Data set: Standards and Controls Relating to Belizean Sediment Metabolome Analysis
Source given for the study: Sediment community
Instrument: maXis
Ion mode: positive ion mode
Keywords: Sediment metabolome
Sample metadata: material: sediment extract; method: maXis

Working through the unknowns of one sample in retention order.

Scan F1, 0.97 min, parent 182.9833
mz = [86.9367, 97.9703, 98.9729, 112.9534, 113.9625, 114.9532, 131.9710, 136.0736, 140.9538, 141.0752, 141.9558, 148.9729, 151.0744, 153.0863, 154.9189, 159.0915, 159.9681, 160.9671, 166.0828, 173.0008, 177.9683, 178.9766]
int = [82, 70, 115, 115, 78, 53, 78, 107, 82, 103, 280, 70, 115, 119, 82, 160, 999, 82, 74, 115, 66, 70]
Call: Reads as inorganic or metal-containing ion. (p = 0.65)

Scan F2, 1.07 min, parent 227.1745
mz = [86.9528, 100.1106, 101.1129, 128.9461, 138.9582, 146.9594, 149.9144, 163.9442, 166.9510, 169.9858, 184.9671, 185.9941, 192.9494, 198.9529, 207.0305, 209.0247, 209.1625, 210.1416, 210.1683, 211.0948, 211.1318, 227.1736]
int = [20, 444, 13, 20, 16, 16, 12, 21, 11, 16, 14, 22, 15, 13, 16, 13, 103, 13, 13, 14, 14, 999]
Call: C12H23N2O2+; most likely C12H22N2O2 as [M+H]+. No structure assigned. A better scan would help confirm this. (p = 0.79).
Possible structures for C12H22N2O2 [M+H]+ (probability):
  1,8-diazacyclotetradecane-2,7-dione, O=C1CCCCC(=O)NCCCCCCN1 (0.13)
  not listed (0.87)
Fragment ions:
  100.1106: C6H14N+
  209.1625: C12H21N2O+
  227.1736: C12H23N2O2+ precursor

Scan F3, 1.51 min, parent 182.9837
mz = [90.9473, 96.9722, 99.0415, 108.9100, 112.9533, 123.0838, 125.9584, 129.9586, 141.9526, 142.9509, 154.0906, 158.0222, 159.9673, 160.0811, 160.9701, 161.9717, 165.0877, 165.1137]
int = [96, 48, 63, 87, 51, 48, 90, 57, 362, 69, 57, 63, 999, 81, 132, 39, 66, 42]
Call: Reads as inorganic or metal-containing ion. (p = 0.80)

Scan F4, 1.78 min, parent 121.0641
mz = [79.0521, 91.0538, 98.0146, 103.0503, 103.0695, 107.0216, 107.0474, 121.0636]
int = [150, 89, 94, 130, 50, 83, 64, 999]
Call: Best ion formula, uncertain: C8H9O+.

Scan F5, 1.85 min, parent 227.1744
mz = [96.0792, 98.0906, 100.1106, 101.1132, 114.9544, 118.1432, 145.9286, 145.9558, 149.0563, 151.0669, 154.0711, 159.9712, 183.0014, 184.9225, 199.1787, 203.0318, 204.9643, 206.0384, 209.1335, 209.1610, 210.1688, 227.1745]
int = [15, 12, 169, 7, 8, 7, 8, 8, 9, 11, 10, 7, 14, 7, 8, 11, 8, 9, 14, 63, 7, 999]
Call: C12H23N2O2+; most likely C12H22N2O2 as [M+H]+. No structure assigned. A better scan would help confirm this. (p = 0.80).
Possible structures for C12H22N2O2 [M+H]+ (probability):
  1,8-diazacyclotetradecane-2,7-dione, O=C1CCCCC(=O)NCCCCCCN1 (0.35)
  not listed (0.65)
Fragment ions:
  96.0792: C6H10N+
  100.1106: C6H14N+
  199.1787: C11H23N2O+
  227.1745: C12H23N2O2+ precursor

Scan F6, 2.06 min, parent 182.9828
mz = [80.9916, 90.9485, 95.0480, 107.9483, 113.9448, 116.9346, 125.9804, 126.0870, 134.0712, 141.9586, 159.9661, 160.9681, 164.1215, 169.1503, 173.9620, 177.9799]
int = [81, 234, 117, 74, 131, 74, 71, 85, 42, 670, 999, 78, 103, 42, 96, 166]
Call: Reads as inorganic or metal-containing ion. (p = 0.80)

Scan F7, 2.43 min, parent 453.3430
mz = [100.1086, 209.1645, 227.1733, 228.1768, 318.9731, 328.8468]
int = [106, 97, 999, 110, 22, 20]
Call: Best ion formula, uncertain: C24H45N4O4+. A better scan would help confirm this. (p = 0.84).
Fragment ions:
  227.1733: C12H23N2O2+

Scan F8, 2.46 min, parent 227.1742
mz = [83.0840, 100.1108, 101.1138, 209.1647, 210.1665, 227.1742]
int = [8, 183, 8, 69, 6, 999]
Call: C12H23N2O2+; most likely C12H22N2O2 as [M+H]+. No structure assigned. A better scan would help confirm this. (p = 0.80).
Possible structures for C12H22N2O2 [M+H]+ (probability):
  1,8-diazacyclotetradecane-2,7-dione, O=C1CCCCC(=O)NCCCCCCN1 (0.39)
  not listed (0.61)
Fragment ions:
  83.0840: C6H11+
  100.1108: C6H14N+
  227.1742: C12H23N2O2+ precursor
